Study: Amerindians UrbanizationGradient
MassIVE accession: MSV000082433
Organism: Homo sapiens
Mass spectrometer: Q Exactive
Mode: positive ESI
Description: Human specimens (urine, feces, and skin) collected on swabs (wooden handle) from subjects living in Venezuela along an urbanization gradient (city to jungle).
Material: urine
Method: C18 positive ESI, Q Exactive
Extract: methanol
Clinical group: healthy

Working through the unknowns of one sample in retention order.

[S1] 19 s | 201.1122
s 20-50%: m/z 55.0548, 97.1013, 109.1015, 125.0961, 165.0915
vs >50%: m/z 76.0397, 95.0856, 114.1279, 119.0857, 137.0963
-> Mass differences fit 2 H2O to 165.0915, CH2O2 + H2O to 137.0963, C6H10O4 to 55.0548. By mass alone: 109.1015 C8H13+, 97.1013 C7H13+, 95.0856 C7H11+, 55.0548 C4H7+.

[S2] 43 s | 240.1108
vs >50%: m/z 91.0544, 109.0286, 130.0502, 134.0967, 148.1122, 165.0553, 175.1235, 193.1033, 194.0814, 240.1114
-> By mass alone: 148.1122 C10H14N+, 134.0967 C9H12N+, 91.0544 C7H7+.

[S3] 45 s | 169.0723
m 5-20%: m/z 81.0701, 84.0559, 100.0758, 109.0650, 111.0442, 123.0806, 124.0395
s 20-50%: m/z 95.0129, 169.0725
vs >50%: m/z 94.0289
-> Best ion formula, uncertain: C6H9N4O2+. Confidence 0.67.
Peak assignments: 84.0559 = C3H6N3+ | 94.0289 = C5H4NO+ | 169.0725 = C6H9N4O2+ precursor

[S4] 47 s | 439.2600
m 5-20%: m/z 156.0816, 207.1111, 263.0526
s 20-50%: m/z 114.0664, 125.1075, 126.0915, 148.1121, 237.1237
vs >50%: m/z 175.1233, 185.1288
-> By mass alone: 156.0816 C11H10N+, 148.1121 C10H14N+, 125.1075 C7H13N2+.

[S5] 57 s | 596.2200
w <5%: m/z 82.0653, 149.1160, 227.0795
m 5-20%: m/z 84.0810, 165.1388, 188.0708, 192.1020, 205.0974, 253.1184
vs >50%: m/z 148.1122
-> By mass alone: 165.1388 C10H17N2+, 148.1122 C10H14N+, 84.0810 C5H10N+.

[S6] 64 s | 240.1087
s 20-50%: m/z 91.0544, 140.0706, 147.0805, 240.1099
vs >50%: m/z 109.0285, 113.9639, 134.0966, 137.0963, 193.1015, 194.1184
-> Unknown.

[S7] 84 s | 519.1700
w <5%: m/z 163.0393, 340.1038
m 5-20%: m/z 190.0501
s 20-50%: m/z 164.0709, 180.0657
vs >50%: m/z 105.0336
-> Best ion formula, uncertain: C20H32NaO14+. This ion alone may not settle the call. Confidence 0.52.
Peak assignments: 105.0336 = C7H5O+ | 163.0393 = C9H7O3+

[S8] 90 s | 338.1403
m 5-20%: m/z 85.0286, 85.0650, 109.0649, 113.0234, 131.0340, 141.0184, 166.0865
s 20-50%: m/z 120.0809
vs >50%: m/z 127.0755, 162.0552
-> By mass alone: 127.0755 C7H11O2+, 120.0809 C8H10N+, 113.0234 C5H5O3+, 109.0649 C7H9O+, 85.0650 C5H9O+, 85.0286 C4H5O2+.

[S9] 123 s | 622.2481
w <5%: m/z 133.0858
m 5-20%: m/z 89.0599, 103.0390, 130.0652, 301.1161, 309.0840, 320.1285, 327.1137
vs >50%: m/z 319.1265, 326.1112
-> By mass alone: 130.0652 C9H8N+, 103.0390 C4H7O3+, 89.0599 C4H9O2+. Tentative formulas, best first: C30H40NO13+ (score 0.14, explains 96%); C23H45NO16P+ (score 0.12, explains 100%).

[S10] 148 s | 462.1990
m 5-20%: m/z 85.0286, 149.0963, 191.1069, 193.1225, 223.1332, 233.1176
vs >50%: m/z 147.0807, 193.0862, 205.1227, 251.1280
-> C20H32NO11+; most likely C20H28O11 as [M+NH4]+. No structure assigned. Confidence 0.86.
Peak assignments: 85.0286 = C4H5O2+ | 147.0807 = C10H11O+ | 149.0963 = C10H13O+ | 191.1069 = C12H15O2+ | 193.0862 = C11H13O3+ | 193.1225 = C12H17O2+ | 205.1227 = C13H17O2+ | 223.1332 = C13H19O3+ | 233.1176 = C14H17O3+ | 251.1280 = C14H19O4+

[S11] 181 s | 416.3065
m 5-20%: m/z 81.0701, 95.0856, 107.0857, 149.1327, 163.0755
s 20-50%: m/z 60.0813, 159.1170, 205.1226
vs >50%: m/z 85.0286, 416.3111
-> By mass alone: 159.1170 C12H15+, 149.1327 C11H17+, 107.0857 C8H11+, 95.0856 C7H11+, 85.0286 C4H5O2+, 81.0701 C6H9+, 60.0813 C3H10N+.

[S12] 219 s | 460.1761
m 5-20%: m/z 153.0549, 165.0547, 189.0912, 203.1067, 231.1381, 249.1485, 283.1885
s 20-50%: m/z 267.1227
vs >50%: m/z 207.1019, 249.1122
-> Tentative formulas, best first: C27H26NO6+ (score 0.69, explains 92%); C19H30N3O8S+ (score 0.21, explains 100%). Assuming C27H26NO6+: fragment formulas: 267.1227 C14H19O5+, 249.1122 C14H17O4+, 231.1381 C15H19O2+, 207.1019 C12H15O3+, 203.1067 C13H15O2+, 189.0912 C12H13O2+, 165.0547 C9H9O3+, 153.0549 C8H9O3+.

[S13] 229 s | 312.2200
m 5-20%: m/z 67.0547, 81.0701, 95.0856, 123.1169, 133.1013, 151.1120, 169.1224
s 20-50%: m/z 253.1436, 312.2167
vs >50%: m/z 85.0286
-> By mass alone: 133.1013 C10H13+, 123.1169 C9H15+, 95.0856 C7H11+, 85.0286 C4H5O2+, 81.0701 C6H9+, 67.0547 C5H7+.

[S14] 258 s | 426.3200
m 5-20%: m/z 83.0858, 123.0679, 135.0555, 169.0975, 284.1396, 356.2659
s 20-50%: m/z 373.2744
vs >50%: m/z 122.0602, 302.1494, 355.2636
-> The ion is C24H44NO5+. Likely class: Steroids and steroid derivatives. This scan alone may not settle the call. Confidence 0.97.
Peak assignments: 83.0858 = C6H11+ | 355.2636 = C24H35O2+ | 373.2744 = C24H37O3+

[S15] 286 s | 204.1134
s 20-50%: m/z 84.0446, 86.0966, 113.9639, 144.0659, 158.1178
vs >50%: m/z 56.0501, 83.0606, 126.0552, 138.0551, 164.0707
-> [M+H]+ of C11H13N3O; a weak lead is 4-Aminoantipyrine, Cc1c(N)c(=O)n(-c2ccccc2)n1C or something close to it.

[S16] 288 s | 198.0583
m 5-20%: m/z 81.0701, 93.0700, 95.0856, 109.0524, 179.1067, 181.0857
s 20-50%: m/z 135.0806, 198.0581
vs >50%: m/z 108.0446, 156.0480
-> Best ion formula, uncertain: C9H12NO2S+. Confidence 0.77.
Peak assignments: 81.0701 = C6H9+ | 93.0700 = C7H9+ | 95.0856 = C7H11+ | 108.0446 = C6H6NO+ | 109.0524 = C6H7NO+• | 135.0806 = C9H11O+ | 156.0480 = C7H10NOS+ | 198.0581 = C9H12NO2S+ precursor

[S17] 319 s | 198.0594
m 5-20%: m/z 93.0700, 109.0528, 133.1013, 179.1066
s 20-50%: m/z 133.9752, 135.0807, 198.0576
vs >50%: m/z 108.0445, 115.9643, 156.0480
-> Best ion formula, uncertain: C9H12NO2S+. The call may need more than this one scan. Confidence 0.58.
Peak assignments: 93.0700 = C7H9+ | 108.0445 = C6H6NO+ | 109.0528 = C6H7NO+• | 135.0807 = C9H11O+ | 156.0480 = C7H10NOS+ | 198.0576 = C9H12NO2S+ precursor

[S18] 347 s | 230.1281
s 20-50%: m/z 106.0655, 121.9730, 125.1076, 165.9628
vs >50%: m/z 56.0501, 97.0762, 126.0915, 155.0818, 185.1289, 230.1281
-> By mass alone: 155.0818 C7H11N2O2+, 126.0915 C7H12NO+, 125.1076 C7H13N2+, 106.0655 C7H8N+, 97.0762 C5H9N2+, 56.0501 C3H6N+.

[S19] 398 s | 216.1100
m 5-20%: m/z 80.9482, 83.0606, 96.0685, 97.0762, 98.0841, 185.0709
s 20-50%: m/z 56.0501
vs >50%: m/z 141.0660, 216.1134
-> Tentative formulas, best first: C7H14N5O3+ (score 0.53, explains 68%). Top candidate: [M+H]+ of C7H13N5O3. Assuming C7H14N5O3+: fragment formulas: 141.0660 C6H9N2O2+, 97.0762 C5H9N2+, 83.0606 C4H7N2+, 56.0501 C3H6N+.

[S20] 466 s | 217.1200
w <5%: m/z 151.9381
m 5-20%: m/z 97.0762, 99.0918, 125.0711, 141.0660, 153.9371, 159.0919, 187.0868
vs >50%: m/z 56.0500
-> Best ion formula, uncertain: C10H13N6+. This ion alone may not settle the call. Confidence 0.51.
Peak assignments: 56.0500 = C3H6N+ | 97.0762 = C5H9N2+

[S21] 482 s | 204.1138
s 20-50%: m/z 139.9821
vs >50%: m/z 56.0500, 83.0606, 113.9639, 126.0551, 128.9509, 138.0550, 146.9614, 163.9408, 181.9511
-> Tentatively 4-Aminoantipyrine, Cc1c(N)c(=O)n(-c2ccccc2)n1C (C11H13N3O, [M+H]+). Much of the strong signal is not assigned to this ion.

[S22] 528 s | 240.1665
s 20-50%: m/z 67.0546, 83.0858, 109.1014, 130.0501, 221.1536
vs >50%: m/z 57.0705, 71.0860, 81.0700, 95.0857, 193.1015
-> By mass alone: 83.0858 C6H11+.

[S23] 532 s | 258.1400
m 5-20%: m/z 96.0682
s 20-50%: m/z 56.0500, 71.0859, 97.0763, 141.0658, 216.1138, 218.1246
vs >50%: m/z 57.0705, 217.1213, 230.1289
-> By mass alone: 97.0763 C5H9N2+, 57.0705 C4H9+, 56.0500 C3H6N+.

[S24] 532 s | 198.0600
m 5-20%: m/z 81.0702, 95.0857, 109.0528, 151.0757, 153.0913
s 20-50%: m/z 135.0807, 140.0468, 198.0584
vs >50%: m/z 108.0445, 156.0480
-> Best ion formula, uncertain: C9H12NO2S+. Confidence 0.77.
Peak assignments: 81.0702 = C6H9+ | 95.0857 = C7H11+ | 108.0445 = C6H6NO+ | 109.0528 = C6H7NO+• | 135.0807 = C9H11O+ | 151.0757 = C9H11O2+ | 156.0480 = C7H10NOS+ | 198.0584 = C9H12NO2S+ precursor

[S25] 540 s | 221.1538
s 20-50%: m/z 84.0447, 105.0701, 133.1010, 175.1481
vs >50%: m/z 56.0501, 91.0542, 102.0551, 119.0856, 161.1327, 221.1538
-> The ion is C14H21O2+. Confidence 1.00.
Peak assignments: 91.0542 = C7H7+ | 105.0701 = C8H9+ | 119.0856 = C9H11+ | 133.1010 = C10H13+ | 161.1327 = C12H17+ | 175.1481 = C13H19+ | 221.1538 = C14H21O2+ precursor
